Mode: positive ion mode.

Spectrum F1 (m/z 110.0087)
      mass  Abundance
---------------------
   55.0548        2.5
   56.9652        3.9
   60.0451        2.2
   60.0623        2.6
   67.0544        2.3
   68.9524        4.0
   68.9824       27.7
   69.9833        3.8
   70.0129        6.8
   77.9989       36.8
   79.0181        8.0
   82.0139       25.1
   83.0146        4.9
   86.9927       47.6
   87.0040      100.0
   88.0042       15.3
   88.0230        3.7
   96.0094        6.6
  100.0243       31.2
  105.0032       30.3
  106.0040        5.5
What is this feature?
Probably not a sample metabolite as such: magnesium adduct ion, MgC3H4NO2+. Estimated probability 0.96. Observed at 1.3 min.

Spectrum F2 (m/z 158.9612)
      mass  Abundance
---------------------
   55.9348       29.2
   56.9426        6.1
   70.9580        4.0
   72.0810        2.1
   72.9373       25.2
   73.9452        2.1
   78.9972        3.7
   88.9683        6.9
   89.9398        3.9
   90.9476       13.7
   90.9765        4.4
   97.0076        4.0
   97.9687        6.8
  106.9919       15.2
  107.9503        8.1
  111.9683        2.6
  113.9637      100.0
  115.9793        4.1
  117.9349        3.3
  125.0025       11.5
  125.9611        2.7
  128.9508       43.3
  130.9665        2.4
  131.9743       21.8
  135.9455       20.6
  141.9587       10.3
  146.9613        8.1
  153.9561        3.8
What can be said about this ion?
Reads as inorganic or metal-containing ion. Estimated probability 0.80. Observed at 1.3 min.

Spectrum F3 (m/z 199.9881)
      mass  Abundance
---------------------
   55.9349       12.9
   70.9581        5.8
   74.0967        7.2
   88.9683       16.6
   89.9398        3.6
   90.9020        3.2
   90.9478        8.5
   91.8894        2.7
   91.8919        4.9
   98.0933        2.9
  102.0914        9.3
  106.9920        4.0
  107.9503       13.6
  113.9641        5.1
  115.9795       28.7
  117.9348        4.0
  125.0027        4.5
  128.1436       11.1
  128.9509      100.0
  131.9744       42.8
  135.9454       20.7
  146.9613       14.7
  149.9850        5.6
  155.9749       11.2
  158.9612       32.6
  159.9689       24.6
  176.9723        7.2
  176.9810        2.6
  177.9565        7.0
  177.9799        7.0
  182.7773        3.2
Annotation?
Reads as inorganic or metal-containing ion. Estimated probability 0.80. Observed at 1.4 min.

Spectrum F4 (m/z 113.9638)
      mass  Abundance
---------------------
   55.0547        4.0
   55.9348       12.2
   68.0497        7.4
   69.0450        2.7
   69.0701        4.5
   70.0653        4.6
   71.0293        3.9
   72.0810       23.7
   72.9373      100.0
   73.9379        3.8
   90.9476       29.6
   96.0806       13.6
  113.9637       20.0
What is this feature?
Probably not a sample metabolite as such: iron adduct ion, FeC2H4NO+. Estimated probability 0.97. Observed at 1.4 min.

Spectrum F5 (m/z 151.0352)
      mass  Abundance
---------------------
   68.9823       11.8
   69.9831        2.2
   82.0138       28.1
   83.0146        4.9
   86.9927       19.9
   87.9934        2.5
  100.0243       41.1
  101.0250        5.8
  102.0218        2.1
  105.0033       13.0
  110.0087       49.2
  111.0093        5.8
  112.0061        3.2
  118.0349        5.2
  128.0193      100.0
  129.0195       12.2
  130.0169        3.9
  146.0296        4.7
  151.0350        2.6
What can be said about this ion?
Probably not a sample metabolite as such: magnesium adduct ion, MgC5H7N2O2+. Estimated probability 0.79. Observed at 1.6 min.

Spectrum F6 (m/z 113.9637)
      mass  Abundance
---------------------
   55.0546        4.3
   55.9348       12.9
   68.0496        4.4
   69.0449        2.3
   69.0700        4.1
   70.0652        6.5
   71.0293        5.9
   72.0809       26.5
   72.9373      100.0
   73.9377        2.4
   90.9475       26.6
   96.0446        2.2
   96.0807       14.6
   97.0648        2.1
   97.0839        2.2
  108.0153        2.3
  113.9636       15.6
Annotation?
Probably not a sample metabolite as such: iron adduct ion, FeC2H4NO+. Estimated probability 0.97. Observed at 1.5 min.

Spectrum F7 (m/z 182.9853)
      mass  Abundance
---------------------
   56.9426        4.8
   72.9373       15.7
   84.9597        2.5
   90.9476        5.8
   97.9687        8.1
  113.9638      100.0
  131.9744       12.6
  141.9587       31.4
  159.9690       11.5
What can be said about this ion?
Reads as inorganic or metal-containing ion. Estimated probability 0.80. Observed at 1.3 min.

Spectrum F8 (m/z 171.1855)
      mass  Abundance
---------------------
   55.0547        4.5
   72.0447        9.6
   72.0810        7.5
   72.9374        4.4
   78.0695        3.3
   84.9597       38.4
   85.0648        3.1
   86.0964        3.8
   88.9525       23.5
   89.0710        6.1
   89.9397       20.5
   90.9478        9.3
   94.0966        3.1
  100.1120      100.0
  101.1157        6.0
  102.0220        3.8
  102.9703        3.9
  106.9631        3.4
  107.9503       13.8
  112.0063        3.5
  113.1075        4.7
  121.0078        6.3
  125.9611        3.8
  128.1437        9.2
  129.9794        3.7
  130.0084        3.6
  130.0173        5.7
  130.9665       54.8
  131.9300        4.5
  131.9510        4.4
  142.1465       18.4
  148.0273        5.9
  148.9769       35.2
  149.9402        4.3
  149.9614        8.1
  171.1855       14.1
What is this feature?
Likely formula C10H22N2 ([M+H]+, ion C10H23N2+). Some main peaks are unassigned, so the spectrum may be mixed. Observed at 1.2 min.

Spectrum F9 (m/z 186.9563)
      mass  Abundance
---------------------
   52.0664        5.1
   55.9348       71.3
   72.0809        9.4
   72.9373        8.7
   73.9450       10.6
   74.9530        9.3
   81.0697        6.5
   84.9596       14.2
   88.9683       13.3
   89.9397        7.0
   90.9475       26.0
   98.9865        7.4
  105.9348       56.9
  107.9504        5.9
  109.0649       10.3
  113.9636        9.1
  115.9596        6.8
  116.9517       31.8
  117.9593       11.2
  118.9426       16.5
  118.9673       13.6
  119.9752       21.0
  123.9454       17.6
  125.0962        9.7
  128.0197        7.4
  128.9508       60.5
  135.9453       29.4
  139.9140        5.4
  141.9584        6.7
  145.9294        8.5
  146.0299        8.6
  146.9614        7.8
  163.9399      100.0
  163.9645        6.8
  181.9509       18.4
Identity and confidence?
Reads as inorganic or metal-containing ion. Estimated probability 0.80. Observed at 1.4 min.

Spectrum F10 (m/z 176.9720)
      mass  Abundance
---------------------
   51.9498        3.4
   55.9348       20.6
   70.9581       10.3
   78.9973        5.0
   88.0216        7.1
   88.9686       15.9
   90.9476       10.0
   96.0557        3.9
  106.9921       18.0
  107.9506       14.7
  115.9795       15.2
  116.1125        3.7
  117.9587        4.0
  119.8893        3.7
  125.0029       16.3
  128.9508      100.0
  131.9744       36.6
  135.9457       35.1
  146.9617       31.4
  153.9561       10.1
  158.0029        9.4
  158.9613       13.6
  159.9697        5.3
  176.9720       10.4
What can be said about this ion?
Reads as inorganic or metal-containing ion. Estimated probability 0.80. Observed at 1.3 min.

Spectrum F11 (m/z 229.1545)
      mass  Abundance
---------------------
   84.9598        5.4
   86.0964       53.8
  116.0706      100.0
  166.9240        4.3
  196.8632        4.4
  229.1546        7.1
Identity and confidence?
Tentatively H-Ile-Pro-OH, CCC(C)C(N)C(=O)N1CCCC1C(=O)O or a related isomer (C11H20N2O3, [M+H]+). Class: Carboxylic acids and derivatives. Estimated probability 0.53. Observed at 1.2 min.
Candidates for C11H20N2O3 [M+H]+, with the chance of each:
  H-Ile-Pro-OH, CCC(C)C(N)C(=O)N1CCCC1C(=O)O, p=0.37
  Leucylproline, CC(C)CC(N)C(=O)N1CCCC1C(=O)O, p=0.15
  other, p=0.48
Fragment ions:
  229.1546: C11H21N2O3+ (precursor)
  116.0706: C5H10NO2+ (C6H11NO lost)
  86.0964: C5H12N+ (C6H9NO3 lost)

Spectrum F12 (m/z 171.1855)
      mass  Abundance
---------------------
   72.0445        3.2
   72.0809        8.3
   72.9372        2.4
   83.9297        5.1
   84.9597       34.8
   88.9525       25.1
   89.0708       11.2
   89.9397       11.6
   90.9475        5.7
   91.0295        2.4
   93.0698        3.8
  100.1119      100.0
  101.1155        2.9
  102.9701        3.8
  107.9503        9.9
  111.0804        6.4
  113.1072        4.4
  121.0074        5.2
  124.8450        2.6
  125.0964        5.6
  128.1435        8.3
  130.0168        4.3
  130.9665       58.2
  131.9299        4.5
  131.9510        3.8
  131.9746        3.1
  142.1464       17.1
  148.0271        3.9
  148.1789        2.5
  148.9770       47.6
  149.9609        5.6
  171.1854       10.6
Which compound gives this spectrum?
Likely formula C10H22N2 ([M+H]+, ion C10H23N2+). Some main peaks are unassigned, so the spectrum may be mixed. Observed at 1.6 min.

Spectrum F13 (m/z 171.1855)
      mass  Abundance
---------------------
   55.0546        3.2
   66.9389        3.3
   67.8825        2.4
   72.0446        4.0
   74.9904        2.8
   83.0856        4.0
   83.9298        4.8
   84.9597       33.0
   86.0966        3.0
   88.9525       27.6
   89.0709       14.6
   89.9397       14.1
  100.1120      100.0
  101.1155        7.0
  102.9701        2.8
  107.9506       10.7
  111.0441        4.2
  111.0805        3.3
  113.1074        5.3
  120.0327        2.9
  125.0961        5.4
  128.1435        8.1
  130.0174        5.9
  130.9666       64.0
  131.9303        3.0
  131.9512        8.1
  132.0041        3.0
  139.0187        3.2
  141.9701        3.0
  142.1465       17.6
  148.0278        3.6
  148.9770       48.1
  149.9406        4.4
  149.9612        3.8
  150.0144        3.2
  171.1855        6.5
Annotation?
Likely formula C10H22N2 ([M+H]+, ion C10H23N2+). Some main peaks are unassigned, so the spectrum may be mixed. Observed at 1.4 min.

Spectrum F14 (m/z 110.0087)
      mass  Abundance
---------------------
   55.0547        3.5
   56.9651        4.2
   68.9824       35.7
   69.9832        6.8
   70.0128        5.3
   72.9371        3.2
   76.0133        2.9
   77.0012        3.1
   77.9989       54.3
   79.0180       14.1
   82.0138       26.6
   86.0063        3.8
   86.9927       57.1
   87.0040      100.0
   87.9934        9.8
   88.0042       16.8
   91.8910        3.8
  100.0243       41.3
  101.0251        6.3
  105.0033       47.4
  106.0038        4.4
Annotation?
Probably not a sample metabolite as such: magnesium adduct ion, MgC3H4NO2+. Estimated probability 0.96. Observed at 1.5 min.

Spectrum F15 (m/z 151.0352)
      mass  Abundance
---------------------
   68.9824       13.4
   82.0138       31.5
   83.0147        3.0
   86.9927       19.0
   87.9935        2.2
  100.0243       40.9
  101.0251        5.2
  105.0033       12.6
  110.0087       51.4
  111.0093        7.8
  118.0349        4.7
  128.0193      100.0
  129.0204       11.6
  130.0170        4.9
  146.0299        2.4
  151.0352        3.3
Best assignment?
Probably not a sample metabolite as such: magnesium adduct ion, MgC5H7N2O2+. Estimated probability 0.79. Observed at 1.4 min.

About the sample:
Organism: Mus sp.
Acquired on: Q Exactive
Preparation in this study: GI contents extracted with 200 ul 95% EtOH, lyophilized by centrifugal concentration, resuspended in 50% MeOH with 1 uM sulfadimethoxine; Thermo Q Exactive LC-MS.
Material: small intestine lumen contents
Study: Mice GI lumen contents
Keywords: Metabolomics, Mice, Mice GI contents
MassIVE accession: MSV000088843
